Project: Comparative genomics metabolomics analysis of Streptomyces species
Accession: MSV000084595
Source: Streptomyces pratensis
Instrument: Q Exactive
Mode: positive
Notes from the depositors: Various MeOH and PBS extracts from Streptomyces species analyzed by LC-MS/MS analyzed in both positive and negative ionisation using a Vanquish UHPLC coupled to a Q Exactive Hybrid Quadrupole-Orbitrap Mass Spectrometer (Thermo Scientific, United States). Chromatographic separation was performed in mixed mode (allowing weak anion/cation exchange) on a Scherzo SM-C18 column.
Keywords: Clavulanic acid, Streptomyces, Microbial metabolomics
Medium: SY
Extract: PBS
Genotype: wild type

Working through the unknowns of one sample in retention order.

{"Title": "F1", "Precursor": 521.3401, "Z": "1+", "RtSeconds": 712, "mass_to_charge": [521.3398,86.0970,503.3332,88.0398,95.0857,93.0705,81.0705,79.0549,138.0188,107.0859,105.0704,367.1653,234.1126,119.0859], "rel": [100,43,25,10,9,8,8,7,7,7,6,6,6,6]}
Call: By mass alone: 107.0859 C8H11+, 105.0704 C8H9+, 95.0857 C7H11+, 93.0705 C7H9+, 88.0398 C3H6NO2+, 86.0970 C5H12N+, 81.0705 C6H9+, 79.0549 C6H7+. Possible markers: 86.0970 (leucine or isoleucine immonium).

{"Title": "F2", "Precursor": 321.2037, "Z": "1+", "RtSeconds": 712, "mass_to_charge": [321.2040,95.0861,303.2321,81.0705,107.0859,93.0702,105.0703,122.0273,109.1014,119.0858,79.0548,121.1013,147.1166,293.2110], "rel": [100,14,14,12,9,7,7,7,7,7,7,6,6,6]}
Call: Assigned ions: 107.0859 C8H11+, 95.0861 C7H11+, 93.0702 C7H9+, 81.0705 C6H9+. Best ion formula, uncertain: C17H30NaO4+.

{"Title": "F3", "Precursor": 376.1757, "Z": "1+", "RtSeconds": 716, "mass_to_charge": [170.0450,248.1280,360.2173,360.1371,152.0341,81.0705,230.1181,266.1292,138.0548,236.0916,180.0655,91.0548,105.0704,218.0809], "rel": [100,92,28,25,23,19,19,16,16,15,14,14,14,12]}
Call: Precursor loses C6H10O4 to 230.1181. Main product ions: 248.1280 C14H18NO3+, 170.0450 C7H8NO4+. Best ion formula, uncertain: C20H26NO6+.

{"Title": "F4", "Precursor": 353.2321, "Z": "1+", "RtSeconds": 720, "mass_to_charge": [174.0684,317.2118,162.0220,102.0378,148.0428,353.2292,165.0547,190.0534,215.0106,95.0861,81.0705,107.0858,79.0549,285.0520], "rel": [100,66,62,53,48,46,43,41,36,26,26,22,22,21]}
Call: Precursor loses 2 H2O to 317.2118. By mass alone: 107.0858 C8H11+, 95.0861 C7H11+, 81.0705 C6H9+, 79.0549 C6H7+.

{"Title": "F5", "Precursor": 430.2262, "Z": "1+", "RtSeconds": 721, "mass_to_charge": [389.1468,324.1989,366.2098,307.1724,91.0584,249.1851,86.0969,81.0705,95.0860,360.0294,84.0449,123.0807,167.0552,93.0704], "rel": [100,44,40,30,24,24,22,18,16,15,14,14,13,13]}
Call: Precursor loses CH2O2 + H2O to 366.2098. By mass alone: 123.0807 C8H11O+, 95.0860 C7H11+, 93.0704 C7H9+, 86.0969 C5H12N+, 84.0449 C4H6NO+, 81.0705 C6H9+. Possible markers: 86.0969 (leucine or isoleucine immonium).

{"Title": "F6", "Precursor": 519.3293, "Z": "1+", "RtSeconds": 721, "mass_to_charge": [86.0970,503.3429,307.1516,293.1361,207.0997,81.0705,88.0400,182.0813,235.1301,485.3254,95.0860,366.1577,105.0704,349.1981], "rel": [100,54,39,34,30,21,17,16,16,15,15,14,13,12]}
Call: By mass alone: 105.0704 C8H9+, 95.0860 C7H11+, 88.0400 C3H6NO2+, 86.0970 C5H12N+, 81.0705 C6H9+. Possible markers: 86.0970 (leucine or isoleucine immonium).

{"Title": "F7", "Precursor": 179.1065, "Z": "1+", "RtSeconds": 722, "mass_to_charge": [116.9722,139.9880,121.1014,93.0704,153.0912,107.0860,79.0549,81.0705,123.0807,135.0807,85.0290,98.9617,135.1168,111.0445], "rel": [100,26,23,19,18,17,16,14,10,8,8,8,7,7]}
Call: Composition C11H15O2+; not identified further. Much of the strong signal is not assigned to this ion.

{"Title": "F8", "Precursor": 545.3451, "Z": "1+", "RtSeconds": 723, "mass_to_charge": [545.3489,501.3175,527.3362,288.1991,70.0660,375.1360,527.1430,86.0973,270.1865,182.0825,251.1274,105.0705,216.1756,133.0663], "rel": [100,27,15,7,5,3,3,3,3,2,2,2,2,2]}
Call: Precursor loses H2O to 527.3362. By mass alone: 105.0705 C8H9+.
